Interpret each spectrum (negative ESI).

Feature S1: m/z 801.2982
136.0156 57
137.0241 8 C7H5O3-
151.0030 11
151.0392 68 C8H7O3-
166.0263 38 C8H6O4-•
181.0499 47 C9H9O4-
221.0816 6 C12H13O4-
357.0968 12
357.1350 35 C20H21O6-
372.1211 11 C20H20O7-•
387.1450 100 C21H23O7-
388.1497 8
567.2217 10
597.2341 34 C32H37O11-
Which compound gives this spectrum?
Ion formula probably C40H49O17-. Energy setting: 27.5.

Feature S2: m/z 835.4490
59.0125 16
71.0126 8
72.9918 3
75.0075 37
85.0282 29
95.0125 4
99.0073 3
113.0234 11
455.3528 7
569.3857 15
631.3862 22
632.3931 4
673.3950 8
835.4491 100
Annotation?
Ion C44H67O15-, likely [M-H]- of C44H68O15; structure open. Energy setting: 27.5.

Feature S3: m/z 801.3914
59.0125 56
71.0126 47
89.0232 30
101.0232 27
171.1018 32 C9H15O3-
211.1334 19 C12H19O3-
233.1542 60 C15H21O2-
385.2386 21 C24H33O4-
397.1349 21 C15H25O12-
403.2490 39 C24H35O5-
421.2593 20 C24H37O6-
783.3805 100 C39H59O16-
784.3842 22
801.3916 47 precursor
What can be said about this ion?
Ion formula probably C39H61O17-. Energy setting: 27.5.

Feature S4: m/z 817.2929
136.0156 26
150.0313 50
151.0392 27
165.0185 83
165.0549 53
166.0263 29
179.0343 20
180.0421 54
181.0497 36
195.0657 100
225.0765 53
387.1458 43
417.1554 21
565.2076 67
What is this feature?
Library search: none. Formula: undetermined. By mass alone: 166.0263 C6H4N3O3-, 150.0313 C6H4N3O2-. Energy setting: 27.5.

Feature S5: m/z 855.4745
71.0125 6
96.9589 9
211.1331 15 C12H19O3-
213.1491 21 C12H21O3-
223.1332 5 C13H19O3-
235.0828 8 C9H15O7-
241.1442 54 C13H21O4-
251.1288 5 C14H19O4-
253.0927 14 C9H17O8-
253.1436 6
277.2172 100 C18H29O2-
278.2202 8
477.2344 9 C22H37O11-
737.4487 16 C40H65O12-
What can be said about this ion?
Ion formula probably C44H71O16-. Energy setting: 27.5.

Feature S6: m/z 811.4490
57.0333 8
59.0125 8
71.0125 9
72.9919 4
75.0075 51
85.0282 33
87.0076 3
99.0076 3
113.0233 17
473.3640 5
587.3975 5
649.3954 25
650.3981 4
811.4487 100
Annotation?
Ion C42H67O15-, likely [M-H]- of C42H68O15; structure open. Energy setting: 27.5.

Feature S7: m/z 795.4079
59.0126 11
93.0335 8 C4H3N3-•
96.9587 9
111.0189 20
113.0707 9
119.0491 20 C6H5N3-•
129.1021 11
155.0817 15
163.0392 16
180.0659 42 C9H10NO3-
259.1444 8
371.2078 8
551.2872 30 C30H39N4O6-
795.4094 100 precursor
What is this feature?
Ion C44H55N6O8-, likely [M-H]- of C44H56N6O8; structure open. Energy setting: 27.5.

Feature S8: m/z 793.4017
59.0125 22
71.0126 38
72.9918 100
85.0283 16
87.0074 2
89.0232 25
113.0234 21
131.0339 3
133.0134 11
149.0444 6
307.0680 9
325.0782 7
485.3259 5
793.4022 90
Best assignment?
Ion C41H61O15-, likely [M-H]- of C41H62O15; structure open. Energy setting: 27.5.

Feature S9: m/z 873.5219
71.0126 5
85.0282 10
89.0233 3
97.0646 3
101.0233 3
137.0966 3
171.1019 27 C9H15O3-
211.1336 11 C12H19O3-
229.1444 7 C12H21O4-
253.0927 17 C9H17O8-
327.2177 100 C18H31O5-
328.2208 7
563.3069 7 C27H47O12-
637.4313 3
What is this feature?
Ion formula probably C45H77O16-. Energy setting: 27.5.

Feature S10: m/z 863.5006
71.0126 23
73.0282 4
80.9639 4
85.0282 4
87.0076 4
89.0232 15
101.0232 13
113.0232 8
165.1278 5 C11H17O-
183.1383 67 C11H19O2-
227.1286 8 C12H19O4-
255.2327 39 C16H31O2-
397.1365 10 C15H25O12-
863.5002 100 precursor
What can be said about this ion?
Ion C43H75O17-, likely [M-H]- of C43H76O17; structure open. Energy setting: 27.5.

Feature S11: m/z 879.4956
71.0125 18
89.0232 11
99.0077 14
101.0231 11
181.1229 11 C11H17O2-
207.1021 26 C12H15O3-
225.1128 37 C12H17O4-
243.1229 10 C12H19O5-
255.2327 50 C16H31O2-
291.1967 28 C18H27O3-
309.2075 12 C18H29O4-
397.1357 9 C15H25O12-
861.4844 15 C43H73O17-
879.4962 100 precursor
Best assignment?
Ion C43H75O18-, likely [M-H]- of C43H76O18; structure open. Energy setting: 27.5.

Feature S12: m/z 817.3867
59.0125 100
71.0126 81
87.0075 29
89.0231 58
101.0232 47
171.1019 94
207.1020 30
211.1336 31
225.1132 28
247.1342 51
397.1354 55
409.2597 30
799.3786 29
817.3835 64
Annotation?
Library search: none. Formula: undetermined. Neutral losses: H2O to 799.3786. Energy setting: 27.5.

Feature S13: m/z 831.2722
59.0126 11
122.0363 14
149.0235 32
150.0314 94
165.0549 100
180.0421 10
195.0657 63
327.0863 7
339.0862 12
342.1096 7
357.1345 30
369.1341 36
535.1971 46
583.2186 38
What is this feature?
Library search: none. Formula: undetermined. By mass alone: 150.0314 C6H4N3O2-, 122.0363 C5H4N3O-. Energy setting: 27.5.

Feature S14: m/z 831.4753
59.0124 8
61.9870 5
71.0126 4
89.0233 3
171.1024 4
183.1385 7 C11H19O2-
197.1177 10 C11H17O3-
211.1334 100 C12H19O3-
212.1367 6
235.0823 4
253.0930 8 C9H17O8-
291.1967 16 C18H27O3-
309.2074 33 C18H29O4-
447.2231 9 C21H35O10-
Best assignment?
Ion formula probably C42H71O16-. Energy setting: 27.5.

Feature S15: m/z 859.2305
96.9588 8
107.0126 3
151.0030 5
181.0533 14
227.0342 4 C13H7O4-
243.0296 14 C13H7O5-
255.0298 31
269.0448 6 C15H9O5-
271.0249 74
272.0288 5
299.0206 5
300.0275 100 C15H8O7-•
301.0331 10
859.2302 40 precursor
Best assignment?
Ion C40H43O21-, likely [M-H]- of C40H44O21; structure open. Class: Flavonoids. Energy setting: 27.5.

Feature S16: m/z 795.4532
59.0125 15
71.0126 11
195.1380 16
205.1228 8 C13H17O2-
209.1177 8 C12H17O3-
211.1330 17
223.1334 100 C13H19O3-
227.1286 9 C12H19O4-
253.0927 20 C9H17O8-
277.2177 33 C18H29O2-
293.2123 87 C18H29O3-
459.2204 17
622.2747 11
623.2791 24
Best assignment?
Ion formula probably C42H67O14-. Energy setting: 27.5.

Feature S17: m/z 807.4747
59.0125 19
71.0125 18
89.0232 14
101.0233 14
113.0232 9
125.0235 7 C6H5O3-
171.1018 100 C9H15O3-
235.0826 6 C9H15O7-
255.2328 65 C16H31O2-
293.2123 8 C18H29O3-
295.2277 12 C18H31O3-
379.1247 11 C15H23O11-
397.1350 39 C15H25O12-
415.1454 8 C15H27O13-
Best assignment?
Ion C40H71O16-, likely [M-H]- of C40H72O16; structure open. Energy setting: 27.5.

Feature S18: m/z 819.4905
59.0125 7
61.9870 9
71.0125 5
101.0231 4
109.0648 8
195.1384 9 C12H19O2-
223.1341 5 C13H19O3-
253.0924 17 C9H17O8-
275.2018 5 C18H27O2-
289.1809 100 C18H25O3-
290.1845 7
293.2121 86 C18H29O3-
294.2149 6
307.1917 5 C18H27O4-
Annotation?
Ion formula probably C45H71O13-. Energy setting: 27.5.

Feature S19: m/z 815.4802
59.0125 10
72.9917 4
89.0234 5
171.1021 4
183.1384 5 C11H19O2-
195.1385 5 C12H19O2-
211.1335 100 C12H19O3-
212.1368 5
253.0924 15 C9H17O8-
275.2012 4 C18H27O2-
277.2180 4
293.2122 56 C18H29O3-
294.2160 5
447.2246 8 C21H35O10-
Which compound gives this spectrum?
Ion formula probably C42H71O15-. Energy setting: 27.5.

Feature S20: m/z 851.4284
59.0125 28
61.9870 8
71.0126 23
85.0282 8
89.0232 18
101.0233 17
113.0234 10
165.1276 11 C11H17O-
183.1383 75 C11H19O2-
211.1334 73 C12H19O3-
397.1340 13 C15H25O12-
819.4029 100 C39H63O18-
820.4080 14
851.4296 21 precursor
Annotation?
Ion C40H67O19-, likely [M-H]- of C40H68O19; structure open. Energy setting: 27.5.

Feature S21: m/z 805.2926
137.0235 26
151.0028 12
165.0185 100 C8H5O4-
166.0263 36 C8H6O4-•
179.0343 23 C9H7O4-
180.0420 63 C9H8O4-•
181.0498 38 C9H9O4-
195.0656 83 C10H11O4-
210.0530 12 C10H10O5-•
225.0764 68 C11H13O5-
417.1552 57 C22H25O8-
595.2181 57 C32H35O11-
596.2209 8
643.2385 21 C33H39O13-
Identity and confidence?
[M-H]- of C39H50O18; a weak lead is COc1cc(C(O)C(CO)Oc2c(OC)cc(C3OCC4C(c5cc(OC)c(OC6OC(CO)C(O)C(O)C6O)c(OC)c5)OCC34)cc2OC)cc(OC)c1O or something close to it. Energy setting: 27.5.

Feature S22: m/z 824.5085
78.9577 8
83.0126 9
123.0442 7
125.0961 17
163.1120 12 C11H15O-
185.1174 15 C10H17O3-
191.1436 16 C13H19O-
207.1022 8 C12H15O3-
209.1178 75 C12H17O3-
245.1908 30 C17H25O-
277.2173 95 C18H29O2-
289.1810 100 C18H25O3-
307.1914 84 C18H27O4-
502.2947 35 C25H45NO7P-
Annotation?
Ion C44H75NO11P-, likely [M-H]- of C44H76NO11P; structure open. Energy setting: 27.5.
Chance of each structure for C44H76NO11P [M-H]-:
- CCC=CCC=CCC=CCCCCCCCC(=O)OCC(COP(=O)([O-])OCC[N+](C)(C)C)OC(=O)CC=CCC1C(O)CC(O)C1C=CC(O)CCCCC: 10%
- CCC=CCC=CCC=CCCCCCCCC(=O)OC(COC(=O)CC=CCC1C(O)CC(O)C1C=CC(O)CCCCC)COP(=O)([O-])OCC[N+](C)(C)C: 4%
- none of these: 86%

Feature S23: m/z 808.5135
78.9578 5
165.1277 21 C11H17O-
242.0793 2
247.2066 9 C17H27O-
273.1861 5 C18H25O2-
277.2172 68 C18H29O2-
278.2206 5
291.1966 100 C18H27O3-
292.2001 6
502.2941 26 C25H45NO7P-
503.2981 3
Which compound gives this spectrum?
Ion formula probably C44H75NO10P-. Energy setting: 27.5.

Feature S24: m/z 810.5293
78.9578 8
121.1012 9
125.0960 5
185.1176 11 C10H17O3-
197.1178 3
211.1340 2
223.1334 3
224.0693 3
279.2329 37 C18H31O2-
291.1967 100 C18H27O3-
292.1998 8
504.3096 27 C25H47NO7P-
505.3143 4
What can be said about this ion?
Ion formula probably C44H77NO10P-. Energy setting: 27.5.

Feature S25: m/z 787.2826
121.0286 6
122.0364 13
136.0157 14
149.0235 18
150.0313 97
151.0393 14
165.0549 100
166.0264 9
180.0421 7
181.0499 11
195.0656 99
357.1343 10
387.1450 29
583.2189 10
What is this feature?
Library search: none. Formula: undetermined. By mass alone: 150.0313 C6H4N3O2-, 122.0364 C5H4N3O-. Energy setting: 27.5.

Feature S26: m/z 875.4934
71.0127 9
89.0234 9
99.0076 12
116.9276 10
171.1019 15 C9H15O3-
235.0810 11
253.0928 48 C9H17O8-
293.2126 100 C18H29O3-
294.2168 9
309.2079 9 C18H29O4-
327.2179 75 C18H31O5-
563.3080 12 C27H47O12-
839.5152 9 C45H75O14-
875.4858 33 precursor
What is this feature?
Ion formula probably C45H76ClO14-. Energy setting: 27.5.

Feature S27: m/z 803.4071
59.0126 22
71.0126 15
85.0282 4
89.0232 11
101.0233 10
113.0234 9
183.1384 7 C11H19O2-
211.1334 100 C12H19O3-
212.1372 4
379.1250 4
397.1352 21 C15H25O12-
415.1464 5 C15H27O13-
609.2781 4
613.3596 5 C32H53O11-
What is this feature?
Ion C39H63O17-, likely [M-H]- of C39H64O17; structure open. Energy setting: 27.5.

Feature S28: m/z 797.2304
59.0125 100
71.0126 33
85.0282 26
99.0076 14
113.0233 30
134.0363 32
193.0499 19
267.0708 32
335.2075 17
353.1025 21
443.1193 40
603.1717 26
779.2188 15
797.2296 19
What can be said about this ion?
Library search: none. Formula: undetermined. Neutral losses: H2O to 779.2188. Energy setting: 27.5.

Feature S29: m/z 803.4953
59.0125 5
71.0125 4
89.0233 4
101.0232 4
111.0805 7
195.1386 11 C12H19O2-
223.1336 5 C13H19O3-
253.0927 17 C9H17O8-
275.2015 7 C18H27O2-
291.1967 100 C18H27O3-
292.2006 9
293.2124 81 C18H29O3-
294.2154 8
527.2868 6 C27H43O10-
Which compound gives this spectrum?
Ion formula probably C45H71O12-. Energy setting: 27.5.

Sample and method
Source given for the study: Sesbania cannabina
Instrument: Q Exactive
Study: Reference metabolome of Sesbania cannabina, several tissues, redundant spectra removed
